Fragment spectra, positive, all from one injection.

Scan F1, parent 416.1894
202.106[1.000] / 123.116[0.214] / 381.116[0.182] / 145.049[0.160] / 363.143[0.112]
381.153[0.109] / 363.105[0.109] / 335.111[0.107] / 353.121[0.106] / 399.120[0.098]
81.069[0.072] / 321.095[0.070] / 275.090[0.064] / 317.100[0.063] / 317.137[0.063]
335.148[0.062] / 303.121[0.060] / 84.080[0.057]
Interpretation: Ion formula probably C19H30NO9+. Estimated probability 0.82. Elutes at 3.9 min.
Peak formulas, by exact mass: 381.153 = C19H25O8+ (H2O + NH3 lost); 363.143 = C19H23O7+ (2 H2O + NH3 lost); 353.121 = C17H21O8+ (C2H9NO lost); 335.111 = C17H19O7+ (C2H11NO2 lost); 321.095 = C16H17O7+ (C3H13NO2 lost); 317.137 = C18H21O5+ (CH9NO4 lost); 317.100 = C17H17O6+ (C2H13NO3 lost); 303.121 = C17H19O5+ (C2H11NO4 lost); 202.106 = C9H16NO4+; 145.049 = C6H9O4+; 123.116 = C9H15+; 81.069 = C6H9+

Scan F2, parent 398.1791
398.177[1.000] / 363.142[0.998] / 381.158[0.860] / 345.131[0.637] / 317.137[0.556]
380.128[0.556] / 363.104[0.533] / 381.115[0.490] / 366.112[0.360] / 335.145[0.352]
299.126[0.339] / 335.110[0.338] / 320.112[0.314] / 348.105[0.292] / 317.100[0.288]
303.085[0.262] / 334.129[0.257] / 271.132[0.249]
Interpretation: Likely formula C19H24O8 ([M+NH4]+, ion C19H28NO8+). Elutes at 3.8 min.

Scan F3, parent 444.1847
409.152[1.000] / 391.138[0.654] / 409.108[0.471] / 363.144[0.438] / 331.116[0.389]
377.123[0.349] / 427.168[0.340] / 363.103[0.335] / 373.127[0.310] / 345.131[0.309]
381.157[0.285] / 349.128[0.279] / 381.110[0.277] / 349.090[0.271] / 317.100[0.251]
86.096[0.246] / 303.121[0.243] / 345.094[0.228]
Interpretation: Composition C20H30NO10+; not identified further. Elutes at 3.8 min.

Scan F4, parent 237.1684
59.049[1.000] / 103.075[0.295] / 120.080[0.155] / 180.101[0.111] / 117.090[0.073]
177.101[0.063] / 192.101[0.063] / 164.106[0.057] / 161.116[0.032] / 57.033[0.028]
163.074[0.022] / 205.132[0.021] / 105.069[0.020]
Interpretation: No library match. Tentative formulas, best first: C11H25O5+ (score 0.60, explains 51%). If right, neutral C11H24O5, [M+H]+. Under C11H25O5+: fragments: 117.090 C6H13O2+, 103.075 C5H11O2+, 59.049 C3H7O+. Elutes at 3.8 min.

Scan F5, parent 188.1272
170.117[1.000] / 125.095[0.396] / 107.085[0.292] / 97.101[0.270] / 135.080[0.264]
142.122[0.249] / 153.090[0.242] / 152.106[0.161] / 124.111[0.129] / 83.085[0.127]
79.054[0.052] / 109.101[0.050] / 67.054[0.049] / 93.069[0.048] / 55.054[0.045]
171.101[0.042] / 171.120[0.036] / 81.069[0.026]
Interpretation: Tentatively 9-amino-9-oxononanoic acid, NC(=O)CCCCCCCC(=O)O (C9H17NO3, [M+H]+). Estimated probability 0.53. Elutes at 3.8 min.
Ranked candidates for C9H17NO3 [M+H]+: 9-amino-9-oxononanoic acid, NC(=O)CCCCCCCC(=O)O: 53%; 8-amino-7-oxononanoic acid, CC(N)C(=O)CCCCCC(=O)O: 7%; 8-amino-2-methyl-8-oxooctanoic acid, CC(CCCCCC(N)=O)C(=O)O: 5%; other: 35%
Peak formulas, by exact mass: 171.101 = C9H15O3+ (NH3 lost); 170.117 = C9H16NO2+ (H2O lost); 153.090 = C9H13O2+ (H2O + NH3 lost); 152.106 = C9H14NO+ (2 H2O lost); 142.122 = C8H16NO+ (CH2O2 lost); 135.080 = C9H11O+ (2 H2O + NH3 lost); 125.095 = C8H13O+ (CH5NO2 lost); 124.111 = C8H14N+ (CH2O2 + H2O lost); 109.101 = C8H13+ (CH5NO3 lost); 107.085 = C8H11+ (CH7NO3 lost); 97.101 = C7H13+ (C2H5NO3 lost); 93.069 = C7H9+ (C2H9NO3 lost); 83.085 = C6H11+ (C3H7NO3 lost); 79.054 = C6H7+ (C3H11NO3 lost); 67.054 = C5H7+ (C4H11NO3 lost); 55.054 = C4H7+ (C5H11NO3 lost)

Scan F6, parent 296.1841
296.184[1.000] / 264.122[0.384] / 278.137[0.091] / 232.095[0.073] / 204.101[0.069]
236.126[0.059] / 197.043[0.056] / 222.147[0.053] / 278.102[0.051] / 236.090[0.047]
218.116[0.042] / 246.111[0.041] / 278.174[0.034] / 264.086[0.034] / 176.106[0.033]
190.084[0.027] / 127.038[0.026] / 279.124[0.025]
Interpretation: Composition C16H26NO4+; not identified further. This scan alone may not settle the call. Elutes at 3.7 min.

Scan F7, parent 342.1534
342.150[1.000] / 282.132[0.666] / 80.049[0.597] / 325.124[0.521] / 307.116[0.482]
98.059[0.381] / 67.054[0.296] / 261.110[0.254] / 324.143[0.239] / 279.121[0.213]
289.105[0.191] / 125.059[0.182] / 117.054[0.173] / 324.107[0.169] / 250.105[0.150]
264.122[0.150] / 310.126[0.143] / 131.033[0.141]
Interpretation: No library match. Formula: undetermined. Neutral losses: H2O to 324.143, CH4O to 310.126, H2O + NH3 to 307.116, C2H4O2 to 282.132. Fragments with one fitting formula: 131.033 C5H7O4+, 125.059 C7H9O2+, 117.054 C5H9O3+, 98.059 C5H8NO+, 80.049 C5H6N+, 67.054 C5H7+. Elutes at 3.7 min.

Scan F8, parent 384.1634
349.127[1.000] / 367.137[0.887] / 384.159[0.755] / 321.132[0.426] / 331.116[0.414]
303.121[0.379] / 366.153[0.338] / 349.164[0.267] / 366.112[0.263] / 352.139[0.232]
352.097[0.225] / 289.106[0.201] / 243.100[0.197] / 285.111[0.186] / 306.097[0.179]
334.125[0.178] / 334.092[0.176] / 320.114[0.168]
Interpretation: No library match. Tentative formulas, best first: C18H26NO8+ (score 0.91, explains 58%). Under C18H26NO8+: assigned ions: 367.137 C18H23O8+, 366.153 C18H24NO7+, 349.127 C18H21O7+, 331.116 C18H19O6+, 321.132 C17H21O6+, 303.121 C17H19O5+, 289.106 C16H17O5+, 285.111 C17H17O4+, 243.100 C15H15O3+. Neutral losses: NH3 to 367.137, H2O to 366.153, H2O + NH3 to 349.127. Elutes at 3.8 min.

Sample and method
Source given for the study: environmental samples
Method: laboratory 30
Material: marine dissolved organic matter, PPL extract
Extract: PPL solid-phase extraction
Project: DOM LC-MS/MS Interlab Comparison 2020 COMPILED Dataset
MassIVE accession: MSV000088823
